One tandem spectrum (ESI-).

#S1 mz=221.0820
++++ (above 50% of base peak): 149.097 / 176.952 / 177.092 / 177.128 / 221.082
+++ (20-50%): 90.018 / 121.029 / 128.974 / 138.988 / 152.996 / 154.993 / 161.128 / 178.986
Ion C12H13O4-, likely [M-H]- of C12H14O4; structure open.
